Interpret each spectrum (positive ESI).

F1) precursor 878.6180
247.2441 (3), 252.2693 (21, C17H34N+), 264.2698 (95, C18H34N+), 265.2729 (19), 272.2588 (6, C16H34NO2+), 282.2800 (17, C18H36NO+), 283.2842 (3), 506.4937 (24, C33H64NO2+), 507.4971 (9), 518.4938 (71, C34H64NO2+), 519.4976 (27), 520.5067 (13), 536.5045 (100, C34H66NO3+), 537.5084 (42), 538.5120 (8), 698.5566 (3), 860.6085 (18), 861.6119 (11)
Call: Tentatively the lipid Hex2Cer 34:1;O3 (C46H87NO14, [M+H]+). RT = 9.9 min

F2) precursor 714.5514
233.2283 (4), 245.2274 (4), 250.2540 (13, C17H32N+), 255.2121 (6, C19H27+), 262.2542 (100, C18H32N+), 263.2576 (24), 264.2667 (4), 272.2608 (6, C16H34NO2+), 280.2643 (11, C18H34NO+), 504.4785 (7, C33H62NO2+), 516.4783 (22), 517.4815 (7), 518.4941 (6, C34H64NO2+), 534.4902 (18, C34H64NO3+), 535.4940 (6), 694.5746 (4), 696.5428 (7, C40H74NO8+ loss of H2O), 697.5413 (4)
Call: Tentatively the lipid HexCer 34:2;O3 (C40H75NO9, [M+H]+). RT = 10.0 min

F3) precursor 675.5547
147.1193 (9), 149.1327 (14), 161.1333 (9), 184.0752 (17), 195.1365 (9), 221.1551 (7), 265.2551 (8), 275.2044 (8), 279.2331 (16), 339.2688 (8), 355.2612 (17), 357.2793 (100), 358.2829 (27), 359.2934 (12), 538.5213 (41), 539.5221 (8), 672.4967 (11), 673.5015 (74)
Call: By mass alone: 161.1333 C12H17+, 149.1327 C11H17+. RT = 10.0 min

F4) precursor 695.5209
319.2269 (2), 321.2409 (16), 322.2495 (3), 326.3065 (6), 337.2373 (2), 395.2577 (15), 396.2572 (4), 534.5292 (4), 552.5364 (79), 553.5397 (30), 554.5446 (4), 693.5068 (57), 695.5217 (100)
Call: Best ion formula, uncertain: C42H72NaO6+. Another ion of the same compound would help confirm this. RT = 10.1 min

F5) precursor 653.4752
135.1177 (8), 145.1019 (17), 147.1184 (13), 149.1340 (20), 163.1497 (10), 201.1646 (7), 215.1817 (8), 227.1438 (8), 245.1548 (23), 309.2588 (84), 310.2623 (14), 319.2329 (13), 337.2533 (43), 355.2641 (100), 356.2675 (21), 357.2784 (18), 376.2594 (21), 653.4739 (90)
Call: By mass alone: 163.1497 C12H19+, 149.1340 C11H17+, 147.1184 C11H15+, 145.1019 C11H13+, 135.1177 C10H15+. Formula candidates: C36H65N2O8+ 0.19. RT = 10.1 min

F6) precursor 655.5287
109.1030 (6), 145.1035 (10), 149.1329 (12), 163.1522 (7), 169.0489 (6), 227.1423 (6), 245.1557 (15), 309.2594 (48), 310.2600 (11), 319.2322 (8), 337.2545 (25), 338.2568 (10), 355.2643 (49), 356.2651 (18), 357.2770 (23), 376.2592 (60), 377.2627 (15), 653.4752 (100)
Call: Likely formula C42H70O5 ([M+H]+, ion C42H71O5+). RT = 10.1 min

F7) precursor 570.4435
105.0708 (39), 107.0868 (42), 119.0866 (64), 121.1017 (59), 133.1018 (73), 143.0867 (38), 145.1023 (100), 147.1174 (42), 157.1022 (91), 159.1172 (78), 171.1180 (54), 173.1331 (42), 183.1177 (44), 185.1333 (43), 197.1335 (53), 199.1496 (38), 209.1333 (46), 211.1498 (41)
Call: By mass alone: 173.1331 C13H17+, 171.1180 C13H15+, 159.1172 C12H15+, 157.1022 C12H13+, 147.1174 C11H15+, 145.1023 C11H13+, 143.0867 C11H11+, 133.1018 C10H13+, 121.1017 C9H13+, 119.0866 C9H11+, 107.0868 C8H11+, 105.0708 C8H9+. Formula candidates: C38H56N3O+ 0.11. RT = 10.2 min

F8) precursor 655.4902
135.1181 (4), 147.1189 (4), 149.1333 (4, C11H17+), 201.1667 (3), 215.1799 (5, C16H23+), 247.1701 (4), 247.2428 (5, C18H31+), 249.1866 (3), 261.1859 (7, C17H25O2+), 265.2542 (8, C18H33O+), 283.2637 (8, C18H35O2+), 339.2688 (3), 357.2803 (100), 358.2823 (23), 376.2597 (10), 377.2640 (3), 655.4899 (15, precursor)
Call: Best ion formula, uncertain: C39H68NaO6+. RT = 10.2 min

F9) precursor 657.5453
135.1182 (4), 147.1172 (4), 149.1335 (5, C11H17+), 175.1499 (4), 201.1647 (6, C15H21+), 215.1812 (7, C16H23+), 243.2118 (4, C18H27+), 247.1713 (4, C16H23O2+), 247.2436 (4, C18H31+), 249.1857 (4), 261.1856 (8, C17H25O2+), 265.2535 (7, C18H33O+), 283.2635 (6, C18H35O2+), 357.2795 (100, C24H37O2+), 358.2832 (28), 359.2874 (4), 376.2591 (12), 655.4905 (18)
Call: Likely formula C42H72O5 ([M+H]+, ion C42H73O5+). Likely class: Steroids and steroid derivatives. RT = 10.2 min.
Candidates for C42H72O5 [M+H]+, with the chance of each: CCCCCCCCC=CCCCCCCCC(=O)OC1CCC2(C)C(CCC3C2CC(O)C2(C)C(C(C)CCC(=O)O)CCC32)C1 (0.30); CCCCCCCCC=CCCCCCCCC(=O)OC1CCC2(C)C(C1)CC(O)C1C2CCC2(C)C(C(C)CCC(=O)O)CCC12 (in silico) (0.07); not listed (0.63)

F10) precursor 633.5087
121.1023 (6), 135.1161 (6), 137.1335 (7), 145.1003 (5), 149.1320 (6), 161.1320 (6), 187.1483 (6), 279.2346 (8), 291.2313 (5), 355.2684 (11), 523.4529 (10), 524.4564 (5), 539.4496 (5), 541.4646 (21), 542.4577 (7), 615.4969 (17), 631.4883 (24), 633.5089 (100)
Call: Best ion formula, uncertain: C39H69O6+. RT = 10.3 min

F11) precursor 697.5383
264.2697 (16), 321.2408 (16, C18H34NaO3+), 322.2468 (4), 323.2576 (23, C18H36NaO3+), 324.2601 (7), 326.3055 (4), 397.2738 (24, C24H38NaO3+), 398.2770 (8), 412.2884 (4), 518.4927 (4), 520.5159 (5), 552.5355 (12), 553.5398 (71, C39H69O+), 554.5421 (14), 676.5655 (16), 677.5669 (12), 695.5233 (48), 697.5381 (100, precursor)
Call: Best ion formula, uncertain: C42H74NaO6+. RT = 10.3 min.
Candidates for C42H74O6 [M+Na]+, with the chance of each: CCCCCCC(O)CCCCCCCCCCC(=O)OC1CCC2(C)C(CCC3C2CC(O)C2(C)C(C(C)CCC(=O)O)CCC32)C1 (in silico) (0.09); CCCCCCC(O)CCCCCCCCCCC(=O)OC1CCC2(C)C(C1)CC(O)C1C2CCC2(C)C(C(C)CCC(=O)O)CCC12 (in silico) (0.06); not listed (0.85)

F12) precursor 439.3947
95.0868 (61, C7H11+), 107.0861 (63, C8H11+), 109.1022 (66, C8H13+), 119.0863 (39, C9H11+), 121.1016 (74, C9H13+), 123.1185 (70, C9H15+), 133.1028 (65, C10H13+), 135.1173 (92, C10H15+), 145.1022 (38, C11H13+), 147.1182 (86, C11H15+), 149.1345 (100), 159.1170 (38, C12H15+), 161.1344 (77, C12H17+), 163.1499 (51, C12H19+), 175.1484 (59, C13H19+), 203.1817 (38, C15H23+), 421.3873 (42, C31H49+ loss of H2O), 439.3948 (42, precursor)
Call: Ion formula C31H51O+; adduct and structure open. Likely class: Prenol lipids. RT = 10.3 min

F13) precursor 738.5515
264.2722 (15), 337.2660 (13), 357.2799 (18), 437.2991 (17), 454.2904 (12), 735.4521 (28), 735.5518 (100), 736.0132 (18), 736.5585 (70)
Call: Ion formula C40H77NNaO9+; adduct and structure open. Another ion of the same compound would help confirm this. RT = 10.3 min

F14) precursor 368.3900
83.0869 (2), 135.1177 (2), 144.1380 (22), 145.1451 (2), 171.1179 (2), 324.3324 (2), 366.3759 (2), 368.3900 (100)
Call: Ion formula C24H50NO+; adduct and structure open. A better scan would help confirm this. RT = 10.4 min

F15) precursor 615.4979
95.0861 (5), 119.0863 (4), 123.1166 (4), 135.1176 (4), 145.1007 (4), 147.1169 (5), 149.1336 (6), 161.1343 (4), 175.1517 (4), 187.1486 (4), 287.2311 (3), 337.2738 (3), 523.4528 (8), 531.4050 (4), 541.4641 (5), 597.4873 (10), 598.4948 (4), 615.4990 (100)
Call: Best ion formula, uncertain: C39H67O5+. RT = 10.4 min

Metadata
Source given for the study: food metagenome
Mass spectrometer: maXis
Study design: Untargeted LC-MS/MS metabolomics of a plate of diverse complex food samples from the Global FoodOmics project. Each run is a different food item extracted with ethanol; no treatment comparison is designed.
Preparation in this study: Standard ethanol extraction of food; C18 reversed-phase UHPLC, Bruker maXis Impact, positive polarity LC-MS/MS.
Sample metadata: extract: ethanol; method: C18 RP-UHPLC, positive polarity, maXis Impact; material: food
Dataset: GFOP - Food - Plate9 complex
